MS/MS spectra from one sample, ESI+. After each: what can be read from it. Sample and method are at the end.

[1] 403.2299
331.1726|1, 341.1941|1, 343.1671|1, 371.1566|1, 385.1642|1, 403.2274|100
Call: Ion formula probably C18H36NaO8+. RT 310 s.

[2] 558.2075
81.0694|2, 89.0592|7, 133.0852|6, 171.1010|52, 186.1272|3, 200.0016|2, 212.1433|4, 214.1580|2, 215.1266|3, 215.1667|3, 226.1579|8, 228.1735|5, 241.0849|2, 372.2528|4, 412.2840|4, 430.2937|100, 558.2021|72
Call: Fragments with one fitting formula: 171.1010 C9H15O3+, 89.0592 C4H9O2+. RT 324 s.

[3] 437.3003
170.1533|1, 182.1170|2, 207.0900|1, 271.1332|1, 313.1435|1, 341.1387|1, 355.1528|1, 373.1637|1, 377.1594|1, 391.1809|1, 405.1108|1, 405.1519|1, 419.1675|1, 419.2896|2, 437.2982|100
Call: Precursor loses H2O to 419.2896. Formula candidates: C24H41N2O5+ 0.78. The first would be C24H40N2O5 as [M+H]+. If C24H41N2O5+: peaks explained: 419.2896 C24H39N2O4+, 207.0900 C14H11N2+, 182.1170 C10H16NO2+, 170.1533 C10H20NO+. RT 340 s.

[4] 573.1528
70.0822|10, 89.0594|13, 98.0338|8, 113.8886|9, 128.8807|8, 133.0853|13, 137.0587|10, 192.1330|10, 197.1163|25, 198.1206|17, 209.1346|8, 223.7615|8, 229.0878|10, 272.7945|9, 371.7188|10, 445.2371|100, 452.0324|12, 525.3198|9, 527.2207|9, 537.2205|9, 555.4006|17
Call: Fragments with one fitting formula: 98.0338 C3H4N3O+, 89.0594 C4H9O2+. RT 373 s.

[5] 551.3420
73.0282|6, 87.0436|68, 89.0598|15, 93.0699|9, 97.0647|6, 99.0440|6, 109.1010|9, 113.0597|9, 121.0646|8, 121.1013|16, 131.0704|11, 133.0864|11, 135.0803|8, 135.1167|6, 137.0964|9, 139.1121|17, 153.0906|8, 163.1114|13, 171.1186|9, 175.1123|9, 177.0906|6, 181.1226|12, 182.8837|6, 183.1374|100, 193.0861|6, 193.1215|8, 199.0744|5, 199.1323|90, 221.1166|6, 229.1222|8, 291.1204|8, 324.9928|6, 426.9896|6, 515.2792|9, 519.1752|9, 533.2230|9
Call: Formula candidates: C27H51O11+ 0.68. The first would be C27H50O11 as [M+H]+. If C27H51O11+: peaks explained: 291.1204 C16H19O5+, 229.1222 C15H17O2+, 221.1166 C13H17O3+, 199.1323 C11H19O3+, 199.0744 C13H11O2+, 193.1215 C12H17O2+, 193.0861 C11H13O3+, 183.1374 C11H19O2+, 181.1226 C11H17O2+, 177.0906 C11H13O2+, 163.1114 C11H15O+, 153.0906 C9H13O2+, 139.1121 C9H15O+, 137.0964 C9H13O+, 135.1167 C10H15+, 135.0803 C9H11O+, 133.0864 C6H13O3+, 131.0704 C6H11O3+, 121.1013 C9H13+, 121.0646 C8H9O+, 113.0597 C6H9O2+, 109.1010 C8H13+, 99.0440 C5H7O2+, 97.0647 C6H9O+, 93.0699 C7H9+, 89.0598 C4H9O2+, 87.0436 C4H7O2+, 73.0282 C3H5O2+. RT 393 s.

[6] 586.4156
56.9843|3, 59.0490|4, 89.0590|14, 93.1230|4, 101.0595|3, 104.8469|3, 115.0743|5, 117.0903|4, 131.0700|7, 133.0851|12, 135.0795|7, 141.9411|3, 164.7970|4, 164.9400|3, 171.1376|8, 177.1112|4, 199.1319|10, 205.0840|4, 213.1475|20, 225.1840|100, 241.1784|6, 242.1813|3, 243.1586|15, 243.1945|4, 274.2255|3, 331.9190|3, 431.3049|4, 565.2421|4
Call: Likely formula C28H56O11 ([M+NH4]+, ion C28H60NO11+). Likely class: Fatty Acyls. This scan alone may not settle the call. RT 476 s.
Peak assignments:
- 243.1586 C13H23O4+
- 241.1784 C14H25O3+
- 225.1840 C14H25O2+
- 213.1475 C12H21O3+
- 199.1319 C11H19O3+
- 171.1376 C10H19O2+
- 135.0795 C9H11O+
- 133.0851 C6H13O3+
- 131.0700 C6H11O3+
- 115.0743 C6H11O2+
- 89.0590 C4H9O2+
- 59.0490 C3H7O+

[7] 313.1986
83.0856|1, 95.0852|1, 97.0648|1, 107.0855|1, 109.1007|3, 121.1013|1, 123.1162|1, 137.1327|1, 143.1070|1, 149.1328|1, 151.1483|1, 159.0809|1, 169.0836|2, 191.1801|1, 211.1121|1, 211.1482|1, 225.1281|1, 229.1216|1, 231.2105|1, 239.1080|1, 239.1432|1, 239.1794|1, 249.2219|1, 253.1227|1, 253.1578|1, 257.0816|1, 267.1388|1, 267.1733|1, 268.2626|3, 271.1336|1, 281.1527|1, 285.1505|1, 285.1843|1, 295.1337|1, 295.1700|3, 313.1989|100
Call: Fragments with one fitting formula: 151.1483 C11H19+, 137.1327 C10H17+, 123.1162 C9H15+, 121.1013 C9H13+, 109.1007 C8H13+, 107.0855 C8H11+, 97.0648 C6H9O+, 95.0852 C7H11+, 83.0856 C6H11+. RT 513 s.

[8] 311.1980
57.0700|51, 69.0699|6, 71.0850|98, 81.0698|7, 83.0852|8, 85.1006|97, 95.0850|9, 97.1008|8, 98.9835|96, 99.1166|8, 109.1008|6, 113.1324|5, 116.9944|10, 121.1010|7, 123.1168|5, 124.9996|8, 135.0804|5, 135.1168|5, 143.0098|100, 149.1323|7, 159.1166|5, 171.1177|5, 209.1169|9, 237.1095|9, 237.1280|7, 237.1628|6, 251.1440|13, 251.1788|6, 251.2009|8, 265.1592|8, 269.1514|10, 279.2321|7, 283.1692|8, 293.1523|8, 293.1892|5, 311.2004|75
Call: Likely formula C14H31O5P ([M+H]+, ion C14H32O5P+). Likely class: Organic phosphoric acids and derivatives. RT 556 s.
Peak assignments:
- 311.2004 C14H32O5P+ precursor
- 269.1514 C11H26O5P+
- 159.1166 C12H15+
- 149.1323 C11H17+
- 143.0098 C2H8O5P+
- 135.1168 C10H15+
- 135.0804 C9H11O+
- 124.9996 C2H6O4P+
- 123.1168 C9H15+
- 121.1010 C9H13+
- 113.1324 C8H17+
- 109.1008 C8H13+
- 99.1166 C7H15+
- 98.9835 H4O4P+
- 97.1008 C7H13+
- 95.0850 C7H11+
- 85.1006 C6H13+
- 83.0852 C6H11+
- 81.0698 C6H9+
- 71.0850 C5H11+
- 69.0699 C5H9+
- 57.0700 C4H9+

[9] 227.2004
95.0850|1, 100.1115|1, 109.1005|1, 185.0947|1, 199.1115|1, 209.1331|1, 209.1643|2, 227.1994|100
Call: Ion formula probably C14H27O2+. This ion alone may not settle the call. RT 566 s.

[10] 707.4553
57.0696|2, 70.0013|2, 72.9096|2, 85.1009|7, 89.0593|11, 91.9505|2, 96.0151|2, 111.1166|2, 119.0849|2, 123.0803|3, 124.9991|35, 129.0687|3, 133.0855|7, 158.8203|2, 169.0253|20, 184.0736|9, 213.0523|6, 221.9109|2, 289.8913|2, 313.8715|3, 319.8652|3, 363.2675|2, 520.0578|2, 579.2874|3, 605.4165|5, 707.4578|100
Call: Fragments with one fitting formula: 133.0855 C6H13O3+, 129.0687 C10H9+, 123.0803 C8H11O+, 119.0849 C9H11+, 111.1166 C8H15+, 89.0593 C4H9O2+, 85.1009 C6H13+, 57.0696 C4H9+. RT 585 s.

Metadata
Source given for the study: environmental samples
Instrument: LTQ Orbitrap Elite
Sample metadata: material: seawater or river water, PPL solid-phase extract
Data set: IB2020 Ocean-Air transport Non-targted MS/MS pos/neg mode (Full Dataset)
